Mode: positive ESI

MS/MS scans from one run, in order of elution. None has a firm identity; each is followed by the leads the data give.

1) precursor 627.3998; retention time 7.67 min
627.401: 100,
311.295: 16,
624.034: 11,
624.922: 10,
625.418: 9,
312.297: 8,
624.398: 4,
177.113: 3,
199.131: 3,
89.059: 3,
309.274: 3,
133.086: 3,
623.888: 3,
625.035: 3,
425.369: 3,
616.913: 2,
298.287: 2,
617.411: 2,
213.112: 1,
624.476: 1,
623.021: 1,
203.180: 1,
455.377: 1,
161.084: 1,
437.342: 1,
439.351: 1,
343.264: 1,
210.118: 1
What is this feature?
By mass alone: 133.086 C6H13O3+, 89.059 C4H9O2+.

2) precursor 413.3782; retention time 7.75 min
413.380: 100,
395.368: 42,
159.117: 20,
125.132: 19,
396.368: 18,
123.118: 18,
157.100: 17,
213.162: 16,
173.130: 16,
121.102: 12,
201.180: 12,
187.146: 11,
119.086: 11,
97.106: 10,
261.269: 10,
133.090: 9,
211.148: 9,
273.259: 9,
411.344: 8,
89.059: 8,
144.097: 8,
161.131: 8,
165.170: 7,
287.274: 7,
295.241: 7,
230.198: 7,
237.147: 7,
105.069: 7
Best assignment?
By mass alone: 161.131 C12H17+, 159.117 C12H15+, 125.132 C9H17+, 105.069 C8H9+, 89.059 C4H9O2+.

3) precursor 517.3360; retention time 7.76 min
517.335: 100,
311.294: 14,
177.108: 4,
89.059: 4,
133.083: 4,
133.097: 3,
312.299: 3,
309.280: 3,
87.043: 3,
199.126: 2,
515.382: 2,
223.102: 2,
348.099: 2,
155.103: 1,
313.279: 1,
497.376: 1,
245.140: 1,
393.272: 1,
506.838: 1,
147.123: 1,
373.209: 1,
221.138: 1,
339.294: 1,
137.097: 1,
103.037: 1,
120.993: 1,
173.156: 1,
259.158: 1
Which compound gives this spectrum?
Best ion formula, uncertain: C27H49O9+. A better scan would help confirm this.

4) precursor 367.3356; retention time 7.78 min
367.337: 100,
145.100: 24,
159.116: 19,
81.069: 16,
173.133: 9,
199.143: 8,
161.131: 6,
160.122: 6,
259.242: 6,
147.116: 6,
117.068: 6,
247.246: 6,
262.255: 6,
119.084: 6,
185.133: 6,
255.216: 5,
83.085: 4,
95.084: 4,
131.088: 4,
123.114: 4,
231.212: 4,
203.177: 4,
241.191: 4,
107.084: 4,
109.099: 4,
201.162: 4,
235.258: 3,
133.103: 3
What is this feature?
Candidate ion formulas, none certain: C27H43+, score 0.68. Assuming C27H43+: main product ions: 201.162 C15H21+, 161.131 C12H17+, 159.116 C12H15+, 147.116 C11H15+, 145.100 C11H13+, 119.084 C9H11+, 95.084 C7H11+, 83.085 C6H11+, 81.069 C6H9+.

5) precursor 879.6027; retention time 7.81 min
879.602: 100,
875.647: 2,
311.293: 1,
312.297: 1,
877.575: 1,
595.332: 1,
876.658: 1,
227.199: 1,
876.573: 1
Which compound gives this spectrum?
Best ion formula, uncertain: C44H88NaO15+. This ion alone may not settle the call.

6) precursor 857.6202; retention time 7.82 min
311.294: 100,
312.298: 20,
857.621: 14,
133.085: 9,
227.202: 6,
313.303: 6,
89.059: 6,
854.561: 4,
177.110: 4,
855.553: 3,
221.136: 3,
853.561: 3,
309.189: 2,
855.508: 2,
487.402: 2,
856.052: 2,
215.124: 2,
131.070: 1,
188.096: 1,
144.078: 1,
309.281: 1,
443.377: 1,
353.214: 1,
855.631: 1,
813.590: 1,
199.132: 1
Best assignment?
Best ion formula, uncertain: C44H89O15+. This ion alone may not settle the call. Confidence 0.76.
Annotated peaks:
857.621 = C44H89O15+ precursor
311.294 = C20H39O2+
133.085 = C6H13O3+
89.059 = C4H9O2+

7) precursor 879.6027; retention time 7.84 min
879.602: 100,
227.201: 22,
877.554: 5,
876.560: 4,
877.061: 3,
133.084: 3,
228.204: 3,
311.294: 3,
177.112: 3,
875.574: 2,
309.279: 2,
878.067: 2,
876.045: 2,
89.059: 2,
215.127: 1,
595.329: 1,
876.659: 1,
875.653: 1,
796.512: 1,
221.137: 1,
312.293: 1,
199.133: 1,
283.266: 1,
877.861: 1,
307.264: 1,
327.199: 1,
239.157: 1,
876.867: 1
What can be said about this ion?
Ion C44H88NaO15+, likely [M+Na]+ of C44H88O15; structure open. This ion alone may not settle the call. Confidence 0.79.
Annotated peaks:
879.602 = C44H88NaO15+ precursor
595.329 = C26H52NaO13+
311.294 = C20H39O2+
309.279 = C20H37O2+
227.201 = C14H27O2+
221.137 = C10H21O5+
215.127 = C11H19O4+
177.112 = C8H17O4+
133.084 = C6H13O3+
89.059 = C4H9O2+

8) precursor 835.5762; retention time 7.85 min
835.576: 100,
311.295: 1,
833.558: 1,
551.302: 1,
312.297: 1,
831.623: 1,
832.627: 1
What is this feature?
Composition C42H84NaO14+; not identified further. This ion alone may not settle the call.

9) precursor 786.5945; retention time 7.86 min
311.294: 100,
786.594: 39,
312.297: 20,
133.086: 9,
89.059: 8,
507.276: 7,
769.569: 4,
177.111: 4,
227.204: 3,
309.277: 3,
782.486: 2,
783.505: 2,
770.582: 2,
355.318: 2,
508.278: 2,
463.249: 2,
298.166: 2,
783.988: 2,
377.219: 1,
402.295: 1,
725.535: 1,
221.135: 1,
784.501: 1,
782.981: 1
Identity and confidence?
Best ion formula, uncertain: C40H84NO13+. This ion alone may not settle the call. Confidence 0.75.
Annotated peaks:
786.594 = C40H84NO13+ precursor
311.294 = C20H39O2+
177.111 = C8H17O4+
133.086 = C6H13O3+
89.059 = C4H9O2+

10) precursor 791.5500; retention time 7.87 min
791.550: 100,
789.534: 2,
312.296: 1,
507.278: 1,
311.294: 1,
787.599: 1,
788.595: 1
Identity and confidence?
Composition C40H80NaO13+; not identified further. This ion alone may not settle the call.

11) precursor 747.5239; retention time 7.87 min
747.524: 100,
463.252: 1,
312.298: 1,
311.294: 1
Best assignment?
Best ion formula, uncertain: C38H76NaO12+. A better scan would help confirm this.

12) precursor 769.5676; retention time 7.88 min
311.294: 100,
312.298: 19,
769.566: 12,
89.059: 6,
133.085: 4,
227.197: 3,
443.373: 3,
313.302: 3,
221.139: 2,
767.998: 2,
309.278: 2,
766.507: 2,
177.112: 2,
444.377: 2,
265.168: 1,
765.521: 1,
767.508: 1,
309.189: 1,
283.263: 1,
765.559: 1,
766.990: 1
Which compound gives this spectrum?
Tentatively CCCCCCCCCCCCCCCCCC(=O)OCCOCCOCCOCCOCCOCCOCCOCCOCCOCCOCCO or a related isomer (C40H80O13, [M+H]+). Confidence 0.65.
Structure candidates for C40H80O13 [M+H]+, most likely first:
0.65 CCCCCCCCCCCCCCCCCC(=O)OCCOCCOCCOCCOCCOCCOCCOCCOCCOCCOCCO
0.35 other
Annotated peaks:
769.566 = C40H81O13+ precursor
311.294 = C20H39O2+
133.085 = C6H13O3+
89.059 = C4H9O2+

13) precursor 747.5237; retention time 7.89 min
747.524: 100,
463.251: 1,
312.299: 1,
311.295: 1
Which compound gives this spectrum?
Best ion formula, uncertain: C38H76NaO12+. A better scan would help confirm this.

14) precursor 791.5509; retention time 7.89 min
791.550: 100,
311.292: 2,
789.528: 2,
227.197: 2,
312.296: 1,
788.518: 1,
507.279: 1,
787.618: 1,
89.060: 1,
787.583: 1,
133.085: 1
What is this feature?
Best ion formula, uncertain: C40H80NaO13+. This ion alone may not settle the call.

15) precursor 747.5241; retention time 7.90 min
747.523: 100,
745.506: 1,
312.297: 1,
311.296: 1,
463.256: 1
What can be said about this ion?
Best ion formula, uncertain: C38H76NaO12+. A better scan would help confirm this.

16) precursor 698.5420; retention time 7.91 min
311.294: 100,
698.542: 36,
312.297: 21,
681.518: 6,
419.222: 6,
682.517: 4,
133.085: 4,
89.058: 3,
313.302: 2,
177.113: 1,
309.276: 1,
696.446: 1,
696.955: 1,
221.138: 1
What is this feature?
Likely CCCCCCCCCCCCCCCCCC(=O)OCCOCCOCCOCCOCCOCCOCCOCCOCCO or a close isomer (C36H72O11, [M+NH4]+). Class: Fatty Acyls. Confidence 0.70.
Structure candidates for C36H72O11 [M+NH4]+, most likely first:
0.70 CCCCCCCCCCCCCCCCCC(=O)OCCOCCOCCOCCOCCOCCOCCOCCOCCO
0.30 other
Annotated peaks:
698.542 = C36H76NO11+ precursor
311.294 = C20H39O2+

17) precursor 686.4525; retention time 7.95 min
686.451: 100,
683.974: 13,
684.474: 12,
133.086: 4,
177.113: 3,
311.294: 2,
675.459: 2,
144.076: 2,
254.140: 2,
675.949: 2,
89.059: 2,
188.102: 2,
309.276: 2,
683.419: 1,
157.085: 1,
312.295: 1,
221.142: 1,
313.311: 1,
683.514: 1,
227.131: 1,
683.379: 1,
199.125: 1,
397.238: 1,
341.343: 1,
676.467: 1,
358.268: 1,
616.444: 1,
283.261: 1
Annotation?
By mass alone: 144.076 C5H10N3O2+, 89.059 C4H9O2+.

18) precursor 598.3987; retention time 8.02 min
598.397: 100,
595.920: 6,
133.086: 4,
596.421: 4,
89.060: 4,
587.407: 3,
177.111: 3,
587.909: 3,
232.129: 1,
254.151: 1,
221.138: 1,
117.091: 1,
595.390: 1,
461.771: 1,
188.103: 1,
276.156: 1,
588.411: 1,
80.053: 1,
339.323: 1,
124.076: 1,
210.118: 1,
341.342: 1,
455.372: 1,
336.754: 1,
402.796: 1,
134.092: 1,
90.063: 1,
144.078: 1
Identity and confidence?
By mass alone: 133.086 C6H13O3+, 117.091 C6H13O2+, 89.060 C4H9O2+.

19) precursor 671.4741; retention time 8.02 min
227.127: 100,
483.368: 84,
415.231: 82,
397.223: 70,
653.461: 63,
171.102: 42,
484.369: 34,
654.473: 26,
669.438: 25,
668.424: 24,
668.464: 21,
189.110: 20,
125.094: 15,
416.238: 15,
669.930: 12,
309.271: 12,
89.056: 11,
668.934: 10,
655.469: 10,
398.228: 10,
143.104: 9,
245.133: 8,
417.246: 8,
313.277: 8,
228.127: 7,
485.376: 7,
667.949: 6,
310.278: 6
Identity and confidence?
Composition C37H67O10+; not identified further. A better scan would help confirm this.
